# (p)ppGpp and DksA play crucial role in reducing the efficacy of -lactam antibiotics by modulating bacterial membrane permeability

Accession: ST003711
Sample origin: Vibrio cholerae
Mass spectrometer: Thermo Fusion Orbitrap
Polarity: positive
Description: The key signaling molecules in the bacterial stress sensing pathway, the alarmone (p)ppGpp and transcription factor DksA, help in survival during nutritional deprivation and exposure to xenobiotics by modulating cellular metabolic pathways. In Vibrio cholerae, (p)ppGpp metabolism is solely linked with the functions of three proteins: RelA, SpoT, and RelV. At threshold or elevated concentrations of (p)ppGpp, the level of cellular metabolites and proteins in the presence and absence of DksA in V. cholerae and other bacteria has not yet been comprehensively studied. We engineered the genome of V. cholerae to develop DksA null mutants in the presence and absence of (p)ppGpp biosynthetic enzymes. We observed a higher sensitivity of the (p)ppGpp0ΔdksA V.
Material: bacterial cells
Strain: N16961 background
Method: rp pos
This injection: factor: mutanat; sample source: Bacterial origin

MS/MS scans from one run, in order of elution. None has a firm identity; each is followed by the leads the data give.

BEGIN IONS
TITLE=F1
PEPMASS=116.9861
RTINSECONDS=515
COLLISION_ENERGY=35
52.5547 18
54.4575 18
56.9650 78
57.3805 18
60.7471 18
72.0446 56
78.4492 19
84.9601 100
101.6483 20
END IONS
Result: Reads as inorganic or metal-containing ion. This scan alone may not settle the call. Confidence 0.78.

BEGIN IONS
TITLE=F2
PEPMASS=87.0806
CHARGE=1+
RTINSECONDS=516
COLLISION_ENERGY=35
59.0478 41
69.0702 100 C5H9+
74.0235 43
87.0806 41 C5H11O+ precursor
END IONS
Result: C5H11O+; most likely C5H10O as [M+H]+. No structure assigned. Confidence 0.73.
Chance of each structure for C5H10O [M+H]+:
Pentanal, CCCCC=O: 0.30
Cyclopentanol, OC1CCCC1: 0.25
Tetrahydropyran, C1CCOCC1: 0.09
none of these: 0.36

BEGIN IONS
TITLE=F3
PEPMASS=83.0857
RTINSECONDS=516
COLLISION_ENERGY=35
52.0339 17
52.7662 18
54.3217 18
55.0545 100 C4H7+
83.0857 22 C6H11+ precursor
END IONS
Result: Ion formula C6H11+; adduct and structure open. This scan alone may not settle the call. Confidence 0.97.
Chance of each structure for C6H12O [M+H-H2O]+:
1-hexen-3-ol, C=CC(O)CCC: 0.14
3-Hexen-1-ol, CCC=CCCO: 0.06
Cyclohexanol, OC1CCCCC1: 0.04
3-Methyl-1-penten-3-ol, C=CC(C)(O)CC: 0.04
none of these: 0.72

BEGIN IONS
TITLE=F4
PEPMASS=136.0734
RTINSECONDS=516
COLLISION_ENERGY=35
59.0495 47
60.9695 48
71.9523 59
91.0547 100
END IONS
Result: Ion formula C6H11NNaO+; adduct and structure open. Another ion of the same compound would help confirm this.

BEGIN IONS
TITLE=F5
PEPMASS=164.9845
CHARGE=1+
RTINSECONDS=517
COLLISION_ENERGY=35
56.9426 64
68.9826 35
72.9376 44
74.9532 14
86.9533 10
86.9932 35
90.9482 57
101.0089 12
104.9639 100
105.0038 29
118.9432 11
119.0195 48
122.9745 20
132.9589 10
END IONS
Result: Reads as inorganic or metal-containing ion. Confidence 0.80.

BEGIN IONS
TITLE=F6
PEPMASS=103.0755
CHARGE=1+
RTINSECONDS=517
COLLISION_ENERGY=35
68.6788 47
71.0494 100 C4H7O+
END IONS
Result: Ion formula C5H11O2+; adduct and structure open. This scan alone may not settle the call. Confidence 0.98.
Chance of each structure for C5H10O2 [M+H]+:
Methyl butyrate, CCCC(=O)OC: 0.13
none of these: 0.87

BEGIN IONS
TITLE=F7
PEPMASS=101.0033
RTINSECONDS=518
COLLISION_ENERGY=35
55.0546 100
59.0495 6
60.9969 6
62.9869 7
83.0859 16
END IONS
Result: Ion formula C2H6NaOS+; adduct and structure open. Another ion of the same compound would help confirm this. Much of the strong signal is not assigned to this ion. The spectrum may be mixed.

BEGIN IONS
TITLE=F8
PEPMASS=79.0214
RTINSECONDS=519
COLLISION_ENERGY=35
61.0111 18 C2H5S+
62.0188 6
62.9902 4 CH3OS+
63.9981 100
79.0217 74 C2H7OS+ precursor
END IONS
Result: [M+H]+ of C2H6OS: Dimethyl sulfoxide, C[S+](C)[O-]. Confidence 0.90.
Chance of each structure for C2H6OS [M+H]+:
Dimethyl sulfoxide, C[S+](C)[O-]: 0.90
none of these: 0.10
